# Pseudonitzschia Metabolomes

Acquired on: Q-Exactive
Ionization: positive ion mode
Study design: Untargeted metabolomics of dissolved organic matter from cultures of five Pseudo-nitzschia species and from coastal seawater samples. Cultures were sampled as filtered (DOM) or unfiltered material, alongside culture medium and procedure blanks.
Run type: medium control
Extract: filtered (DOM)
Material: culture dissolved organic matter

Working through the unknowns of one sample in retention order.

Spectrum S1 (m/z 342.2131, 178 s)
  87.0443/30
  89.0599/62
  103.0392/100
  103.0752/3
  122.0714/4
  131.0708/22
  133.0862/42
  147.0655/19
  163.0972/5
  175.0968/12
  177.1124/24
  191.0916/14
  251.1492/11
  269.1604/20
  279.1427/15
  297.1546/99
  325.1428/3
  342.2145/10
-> [M+NH4]+ of C14H28O8; a weak lead is CCOC(=O)COCCOCCOCCOCCOCCO or something close to it. (p = 0.51).
Possible structures for C14H28O8 [M+NH4]+ (probability): 42% CCOC(=O)COCCOCCOCCOCCOCCO; 58% not listed
Peaks: 342.2145 C14H32NO8+ (precursor); 297.1546 C12H25O8+; 269.1604 C11H25O7+; 251.1492 C11H23O6+; 177.1124 C8H17O4+; 175.0968 C8H15O4+; 163.0972 C7H15O4+; 147.0655 C6H11O4+; 133.0862 C6H13O3+; 131.0708 C6H11O3+; 103.0392 C4H7O3+; 89.0599 C4H9O2+; 87.0443 C4H7O2+

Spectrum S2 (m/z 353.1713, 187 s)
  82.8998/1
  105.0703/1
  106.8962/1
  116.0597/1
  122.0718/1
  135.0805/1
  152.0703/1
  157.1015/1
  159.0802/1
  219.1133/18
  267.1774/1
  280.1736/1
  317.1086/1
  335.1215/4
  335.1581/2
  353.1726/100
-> C17H25N2O6+; most likely C17H24N2O6 as [M+H]+. No structure assigned. (p = 0.77).
Peaks: 353.1726 C17H25N2O6+ (precursor); 219.1133 C12H15N2O2+; 159.0802 C11H11O+; 157.1015 C12H13+; 152.0703 C8H10NO2+; 135.0805 C9H11O+; 105.0703 C8H9+

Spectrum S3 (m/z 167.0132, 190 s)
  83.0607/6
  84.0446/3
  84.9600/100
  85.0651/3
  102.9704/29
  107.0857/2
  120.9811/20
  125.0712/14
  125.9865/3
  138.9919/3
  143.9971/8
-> Reads as inorganic or metal-containing ion. (p = 0.80)

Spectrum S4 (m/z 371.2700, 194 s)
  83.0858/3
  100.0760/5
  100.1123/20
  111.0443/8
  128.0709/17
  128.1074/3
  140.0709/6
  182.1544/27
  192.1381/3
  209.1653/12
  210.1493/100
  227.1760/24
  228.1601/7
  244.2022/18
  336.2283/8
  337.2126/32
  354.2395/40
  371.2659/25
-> Low-mass fragments fit 140.0709 C7H10NO2+, 128.0709 C6H10NO2+, 111.0443 C6H7O2+, 100.1123 C6H14N+, 100.0760 C5H10NO+. No confident formula. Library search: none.

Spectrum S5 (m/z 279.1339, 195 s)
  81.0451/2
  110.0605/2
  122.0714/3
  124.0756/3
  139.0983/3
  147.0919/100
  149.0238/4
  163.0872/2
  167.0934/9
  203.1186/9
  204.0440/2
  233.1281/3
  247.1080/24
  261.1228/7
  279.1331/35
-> [M+H]+ of C14H18N2O4; best candidate, uncertain: alpha-ribazole, Cc1cc2ncn(C3OC(CO)C(O)C3O)c2cc1C. Class: Nucleoside and nucleotide analogues. (p = 0.68).
Possible structures for C14H18N2O4 [M+H]+ (probability): 68% alpha-ribazole, Cc1cc2ncn(C3OC(CO)C(O)C3O)c2cc1C; 32% not listed
Peaks: 279.1331 C14H19N2O4+ (precursor); 261.1228 C14H17N2O3+; 247.1080 C13H15N2O3+; 203.1186 C12H15N2O+; 147.0919 C9H11N2+

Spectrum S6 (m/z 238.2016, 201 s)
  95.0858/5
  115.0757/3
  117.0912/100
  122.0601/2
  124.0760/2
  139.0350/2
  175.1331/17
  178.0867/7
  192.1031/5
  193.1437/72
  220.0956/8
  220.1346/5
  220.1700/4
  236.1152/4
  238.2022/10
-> Best ion formula, uncertain: C11H28NO4+. (p = 0.66).
Peaks: 238.2022 C11H28NO4+ (precursor); 193.1437 C9H21O4+; 175.1331 C9H19O3+; 117.0912 C6H13O2+; 95.0858 C7H11+

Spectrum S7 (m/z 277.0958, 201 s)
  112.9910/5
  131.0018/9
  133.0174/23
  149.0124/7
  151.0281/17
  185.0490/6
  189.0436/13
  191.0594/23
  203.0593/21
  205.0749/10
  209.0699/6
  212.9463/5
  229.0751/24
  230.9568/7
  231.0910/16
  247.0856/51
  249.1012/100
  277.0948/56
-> Probably not a sample metabolite as such: calcium adduct ion, CaC10H21O6+. (p = 0.95)

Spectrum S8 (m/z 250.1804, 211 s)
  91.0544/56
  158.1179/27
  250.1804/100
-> C15H24NO2+; most likely C15H24NO2 as [M]+. No structure assigned. (p = 0.91).
Possible structures (probability): 21% C[N+](C)(CCCCCC(=O)O)Cc1ccccc1 as [M]+ (in silico); 3% 8-(benzylamino)octanoic acid, O=C(O)CCCCCCCNCc1ccccc1 as [M+H]+; 76% not listed
Peaks: 250.1804 C15H24NO2+ (precursor); 158.1179 C8H16NO2+; 91.0544 C7H7+

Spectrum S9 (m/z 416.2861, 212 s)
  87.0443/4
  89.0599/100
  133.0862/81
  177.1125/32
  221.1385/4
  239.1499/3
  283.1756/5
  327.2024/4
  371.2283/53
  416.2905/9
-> C18H42NO9+; most likely C18H38O9 as [M+NH4]+. No structure assigned. Class: Organooxygen compounds. (p = 0.84).
Possible structures for C18H38O9 [M+NH4]+ (probability): 41% 3,6,9,12,15,18,21,24-octaoxahexacosan-1-ol, CCOCCOCCOCCOCCOCCOCCOCCOCCO; 59% not listed
Peaks: 416.2905 C18H42NO9+ (precursor); 371.2283 C16H35O9+; 327.2024 C14H31O8+; 283.1756 C12H27O7+; 177.1125 C8H17O4+; 133.0862 C6H13O3+; 89.0599 C4H9O2+; 87.0443 C4H7O2+

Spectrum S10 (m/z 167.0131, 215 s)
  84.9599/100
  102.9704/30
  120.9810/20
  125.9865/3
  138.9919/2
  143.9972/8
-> Reads as inorganic or metal-containing ion. (p = 0.80)

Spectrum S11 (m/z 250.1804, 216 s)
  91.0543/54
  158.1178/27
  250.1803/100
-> C15H24NO2+; most likely C15H24NO2 as [M]+. No structure assigned. (p = 0.91).
Possible structures (probability): 21% C[N+](C)(CCCCCC(=O)O)Cc1ccccc1 as [M]+ (in silico); 3% 8-(benzylamino)octanoic acid, O=C(O)CCCCCCCNCc1ccccc1 as [M+H]+; 76% not listed
Peaks: 250.1803 C15H24NO2+ (precursor); 158.1178 C8H16NO2+; 91.0543 C7H7+

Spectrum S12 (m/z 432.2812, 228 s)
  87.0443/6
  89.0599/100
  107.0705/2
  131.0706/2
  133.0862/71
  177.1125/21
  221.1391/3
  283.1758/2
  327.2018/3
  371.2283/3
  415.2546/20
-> Likely Nonaethylene glycol, OCCOCCOCCOCCOCCOCCOCCOCCOCCO (C18H38O10, [M+NH4]+). Class: Organooxygen compounds. (p = 0.88).
Possible structures for C18H38O10 [M+NH4]+ (probability): 88% Nonaethylene glycol, OCCOCCOCCOCCOCCOCCOCCOCCOCCO; 12% not listed
Peaks: 415.2546 C18H39O10+; 177.1125 C8H17O4+ (*CCOCCOCCOCCO); 133.0862 C6H13O3+ (*CCOCCOCCO); 89.0599 C4H9O2+ (*CCOCCO); 87.0443 C4H7O2+

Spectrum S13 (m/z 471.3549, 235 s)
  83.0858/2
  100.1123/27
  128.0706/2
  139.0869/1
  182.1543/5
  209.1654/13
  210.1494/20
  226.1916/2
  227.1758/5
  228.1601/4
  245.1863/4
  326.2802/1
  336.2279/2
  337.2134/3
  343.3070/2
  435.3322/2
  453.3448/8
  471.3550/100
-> [M+H]+ of C24H46N4O5; a weak lead is NCCCCCCNC(=O)CCCCC(=O)NCCCCCCNC(=O)CCCCC(=O)O or something close to it. (p = 0.52).
Possible structures for C24H46N4O5 [M+H]+ (probability): 40% NCCCCCCNC(=O)CCCCC(=O)NCCCCCCNC(=O)CCCCC(=O)O; 60% not listed
Peaks: 471.3550 C24H47N4O5+ (precursor); 453.3448 C24H45N4O4+; 435.3322 C24H43N4O3+; 343.3070 C18H39N4O2+; 326.2802 C18H36N3O2+; 245.1863 C12H25N2O3+; 228.1601 C12H22NO3+; 227.1758 C12H23N2O2+; 226.1916 C12H24N3O+; 210.1494 C12H20NO2+; 209.1654 C12H21N2O+; 182.1543 C11H20NO+; 139.0869 C7H11N2O+; 128.0706 C6H10NO2+; 100.1123 C6H14N+; 83.0858 C6H11+

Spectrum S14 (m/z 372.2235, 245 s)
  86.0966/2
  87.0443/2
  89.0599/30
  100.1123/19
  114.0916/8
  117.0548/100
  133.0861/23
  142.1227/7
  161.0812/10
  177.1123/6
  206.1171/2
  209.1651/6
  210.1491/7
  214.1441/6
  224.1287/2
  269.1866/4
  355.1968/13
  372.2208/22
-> Likely COC(=O)COCCOCCOCCOCCOCCOCCO (C15H30O9, [M+NH4]+). Class: Carboxylic acids and derivatives. (p = 0.71).
Possible structures for C15H30O9 [M+NH4]+ (probability): 71% COC(=O)COCCOCCOCCOCCOCCOCCO; 5% O=C(O)CCOCCOCCOCCOCCOCCOCCO; 24% not listed
Peaks: 372.2208 C15H34NO9+ (precursor); 355.1968 C15H31O9+; 210.1491 C12H20NO2+; 177.1123 C8H17O4+ (*CCOCCOCCOCCO); 161.0812 C7H13O4+; 133.0861 C6H13O3+ (*CCOCCOCCO); 117.0548 C5H9O3+; 89.0599 C4H9O2+ (*CCOCCO)

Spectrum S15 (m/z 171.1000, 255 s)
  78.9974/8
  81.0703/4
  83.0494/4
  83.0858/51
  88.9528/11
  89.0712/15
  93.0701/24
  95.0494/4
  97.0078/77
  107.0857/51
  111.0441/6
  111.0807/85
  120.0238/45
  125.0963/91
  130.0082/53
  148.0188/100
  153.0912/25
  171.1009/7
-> Low-mass fragments fit 153.0912 C9H13O2+, 125.0963 C8H13O+, 111.0807 C7H11O+, 111.0441 C6H7O2+, 107.0857 C8H11+, 93.0701 C7H9+, 83.0858 C6H11+. No confident formula. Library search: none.

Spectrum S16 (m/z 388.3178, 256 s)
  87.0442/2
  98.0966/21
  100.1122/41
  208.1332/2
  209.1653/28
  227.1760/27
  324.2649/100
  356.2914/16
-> C20H42N3O4+; most likely C20H41N3O4 as [M+H]+. No structure assigned. (p = 0.86).
Peaks: 356.2914 C19H38N3O3+; 324.2649 C18H34N3O2+; 227.1760 C12H23N2O2+; 209.1653 C12H21N2O+; 100.1122 C6H14N+; 98.0966 C6H12N+

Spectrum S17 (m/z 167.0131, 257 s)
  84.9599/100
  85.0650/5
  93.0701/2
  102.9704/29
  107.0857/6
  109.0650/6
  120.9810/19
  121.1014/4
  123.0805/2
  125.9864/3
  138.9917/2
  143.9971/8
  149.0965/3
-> Reads as inorganic or metal-containing ion. (p = 0.80)

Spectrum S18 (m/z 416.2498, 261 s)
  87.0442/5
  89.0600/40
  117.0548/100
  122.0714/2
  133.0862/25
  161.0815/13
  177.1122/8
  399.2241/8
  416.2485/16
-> [M+NH4]+ of C17H34O10; a weak lead is COC(=O)COCCOCCOCCOCCOCCOCCOCCO or something close to it. Class: Carboxylic acids and derivatives. (p = 0.52).
Possible structures for C17H34O10 [M+NH4]+ (probability): 38% COC(=O)COCCOCCOCCOCCOCCOCCOCCO; 62% not listed
Peaks: 416.2485 C17H38NO10+ (precursor); 399.2241 C17H35O10+; 177.1122 C8H17O4+; 161.0815 C7H13O4+; 133.0862 C6H13O3+; 117.0548 C5H9O3+; 89.0600 C4H9O2+; 87.0442 C4H7O2+

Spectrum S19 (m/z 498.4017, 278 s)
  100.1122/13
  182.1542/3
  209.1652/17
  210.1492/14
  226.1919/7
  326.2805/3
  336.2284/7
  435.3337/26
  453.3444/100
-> Mass differences fit C2H7N to 453.3444. Low-mass fragments fit 100.1122 C6H14N+. No confident formula. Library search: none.

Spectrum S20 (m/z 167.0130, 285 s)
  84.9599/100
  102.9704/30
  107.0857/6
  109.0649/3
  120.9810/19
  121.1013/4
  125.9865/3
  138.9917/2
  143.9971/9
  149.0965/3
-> Reads as inorganic or metal-containing ion. (p = 0.80)

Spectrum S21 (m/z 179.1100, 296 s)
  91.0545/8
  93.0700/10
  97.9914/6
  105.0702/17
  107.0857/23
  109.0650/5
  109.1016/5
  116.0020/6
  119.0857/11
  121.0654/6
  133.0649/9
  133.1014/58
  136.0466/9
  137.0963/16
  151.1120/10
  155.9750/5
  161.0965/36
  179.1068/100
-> No confident formula. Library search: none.

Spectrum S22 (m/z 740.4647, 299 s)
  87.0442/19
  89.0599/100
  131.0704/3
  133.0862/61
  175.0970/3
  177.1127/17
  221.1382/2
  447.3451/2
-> Likely HO-PEG16-OH, OCCOCCOCCOCCOCCOCCOCCOCCOCCOCCOCCOCCOCCOCCOCCOCCO (C32H66O17, [M+NH4]+). Class: Organooxygen compounds. (p = 0.84).
Possible structures for C32H66O17 [M+NH4]+ (probability): 84% HO-PEG16-OH, OCCOCCOCCOCCOCCOCCOCCOCCOCCOCCOCCOCCOCCOCCOCCOCCO; 16% not listed
Peaks: 177.1127 C8H17O4+ (*CCOCCOCCOCCO); 133.0862 C6H13O3+ (*CCOCCOCCO); 89.0599 C4H9O2+ (*CCOCCO); 87.0442 C4H7O2+

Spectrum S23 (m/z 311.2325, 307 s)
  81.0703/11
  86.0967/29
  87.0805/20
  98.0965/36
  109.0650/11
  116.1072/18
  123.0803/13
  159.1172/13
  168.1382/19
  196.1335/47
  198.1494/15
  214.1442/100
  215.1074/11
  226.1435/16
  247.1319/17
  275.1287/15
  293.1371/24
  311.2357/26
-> Best ion formula, uncertain: C17H31N2O3+. A better scan would help confirm this. (p = 0.79).
Peaks: 311.2357 C17H31N2O3+ (precursor); 226.1435 C12H20NO3+; 214.1442 C11H20NO3+; 198.1494 C11H20NO2+; 196.1335 C11H18NO2+; 168.1382 C10H18NO+; 159.1172 C12H15+; 123.0803 C8H11O+; 116.1072 C6H14NO+; 109.0650 C7H9O+; 98.0965 C6H12N+; 87.0805 C5H11O+; 86.0967 C5H12N+; 81.0703 C6H9+

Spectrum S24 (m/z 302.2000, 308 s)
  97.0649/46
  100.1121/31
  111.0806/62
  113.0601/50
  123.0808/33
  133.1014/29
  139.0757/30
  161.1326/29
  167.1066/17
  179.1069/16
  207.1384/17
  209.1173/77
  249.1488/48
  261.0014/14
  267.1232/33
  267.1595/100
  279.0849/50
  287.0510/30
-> Low-mass fragments fit 123.0808 C8H11O+, 111.0806 C7H11O+, 100.1121 C6H14N+, 97.0649 C6H9O+. No confident formula. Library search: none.

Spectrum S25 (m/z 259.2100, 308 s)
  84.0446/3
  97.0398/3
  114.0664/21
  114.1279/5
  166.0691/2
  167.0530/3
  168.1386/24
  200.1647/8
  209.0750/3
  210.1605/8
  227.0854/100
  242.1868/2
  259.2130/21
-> No confident formula. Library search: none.
